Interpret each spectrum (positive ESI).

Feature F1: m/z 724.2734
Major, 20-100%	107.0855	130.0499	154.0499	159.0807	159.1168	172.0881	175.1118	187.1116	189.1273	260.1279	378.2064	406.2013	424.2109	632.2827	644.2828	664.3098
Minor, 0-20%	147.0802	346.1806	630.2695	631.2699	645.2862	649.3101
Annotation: Small ions: 159.1168 C12H15+, 154.0499 C7H8NO3+, 130.0499 C5H8NO3+, 107.0855 C8H11+. No confident formula. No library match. Eluted at 3.9 min.

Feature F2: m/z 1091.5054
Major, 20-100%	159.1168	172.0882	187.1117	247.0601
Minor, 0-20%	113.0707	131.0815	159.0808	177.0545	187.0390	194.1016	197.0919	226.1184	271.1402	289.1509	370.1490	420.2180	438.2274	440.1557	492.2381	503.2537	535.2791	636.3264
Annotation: Small ions: 159.1168 C12H15+, 131.0815 C5H11N2O2+, 113.0707 C5H9N2O+. No confident formula. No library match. Eluted at 3.9 min.

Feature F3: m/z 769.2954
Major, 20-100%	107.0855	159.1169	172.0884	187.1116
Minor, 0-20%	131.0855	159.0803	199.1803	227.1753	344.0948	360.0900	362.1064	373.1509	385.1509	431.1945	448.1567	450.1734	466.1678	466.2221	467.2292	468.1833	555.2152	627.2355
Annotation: Small ions: 159.1169 C12H15+, 131.0855 C10H11+, 107.0855 C8H11+. No confident formula. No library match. Eluted at 4.0 min.

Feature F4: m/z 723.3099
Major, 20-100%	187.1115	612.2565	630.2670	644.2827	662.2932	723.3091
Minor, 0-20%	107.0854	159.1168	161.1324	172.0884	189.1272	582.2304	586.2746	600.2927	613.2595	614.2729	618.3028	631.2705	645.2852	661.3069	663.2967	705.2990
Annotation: Small ions: 161.1324 C12H17+, 159.1168 C12H15+, 107.0854 C8H11+. Candidate ion formulas, none certain: C31H52N2O15P+ (score 0.15, explains 100%). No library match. Eluted at 4.0 min.

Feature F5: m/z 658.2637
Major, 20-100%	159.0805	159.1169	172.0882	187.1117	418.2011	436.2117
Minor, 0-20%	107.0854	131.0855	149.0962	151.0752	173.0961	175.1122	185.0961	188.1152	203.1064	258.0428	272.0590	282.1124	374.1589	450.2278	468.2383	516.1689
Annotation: Small ions: 159.1169 C12H15+, 151.0752 C9H11O2+, 149.0962 C10H13O+, 131.0855 C10H11+, 107.0854 C8H11+. No confident formula. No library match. Eluted at 4.1 min.

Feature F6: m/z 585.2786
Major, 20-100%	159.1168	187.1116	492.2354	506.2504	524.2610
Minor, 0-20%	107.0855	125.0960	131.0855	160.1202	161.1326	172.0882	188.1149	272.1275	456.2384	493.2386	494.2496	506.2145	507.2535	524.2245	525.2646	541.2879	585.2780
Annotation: C29H42N2NaO9+; most likely C29H42N2O9 as [M+Na]+. No structure assigned. (p = 0.90). Eluted at 4.1 min.
Fragment ions: 107.0855: C8H11+; 125.0960: C8H13O+; 131.0855: C10H11+; 159.1168: C12H15+; 161.1326: C12H17+; 187.1116: C13H15O+; 272.1275: C16H18NO3+; 456.2384: C26H34NO6+; 492.2354: C27H35NNaO6+ loss of C2H7NO3; 494.2496: C27H37NNaO6+ loss of C2H5NO3; 506.2504: C28H37NNaO6+ loss of CH5NO3; 524.2245: C27H35NNaO8+ loss of C2H7NO; 524.2610: C28H39NNaO7+ loss of CH3NO2; 541.2879: C28H42N2NaO7+ loss of CO2; 585.2780: C29H42N2NaO9+ (precursor)

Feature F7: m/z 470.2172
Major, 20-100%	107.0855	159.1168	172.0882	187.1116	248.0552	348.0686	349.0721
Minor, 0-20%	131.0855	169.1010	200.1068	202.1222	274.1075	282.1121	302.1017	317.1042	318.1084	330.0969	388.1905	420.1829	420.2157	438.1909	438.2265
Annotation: Best ion formula, uncertain: C26H32NO7+. (p = 0.84). Eluted at 4.1 min.
Fragment ions: 107.0855: C8H11+; 131.0855: C10H11+; 159.1168: C12H15+; 169.1010: C13H13+; 172.0882: C12H12O+•; 187.1116: C13H15O+; 200.1068: C13H14NO+; 202.1222: C13H16NO+; 248.0552: C12H10NO5+; 274.1075: C15H16NO4+; 282.1121: C17H16NO3+; 302.1017: C16H16NO5+; 330.0969: C17H16NO6+; 388.1905: C25H26NO3+ loss of CH6O4; 438.1909: C25H28NO6+ loss of CH4O

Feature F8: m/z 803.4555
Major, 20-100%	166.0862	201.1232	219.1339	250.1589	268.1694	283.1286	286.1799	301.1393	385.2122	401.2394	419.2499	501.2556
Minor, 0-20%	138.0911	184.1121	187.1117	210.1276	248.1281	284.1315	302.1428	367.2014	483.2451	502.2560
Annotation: Small ions: 166.0862 C9H12NO2+, 138.0911 C8H12NO+. No confident formula. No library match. Eluted at 4.1 min.

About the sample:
Source: Streptomyces sp.
Acquired on: Q Exactive
Extract: methanol
Time: 14 days
Method: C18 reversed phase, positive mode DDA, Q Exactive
Material: culture extract
Medium: ISP-2 agar
Dataset: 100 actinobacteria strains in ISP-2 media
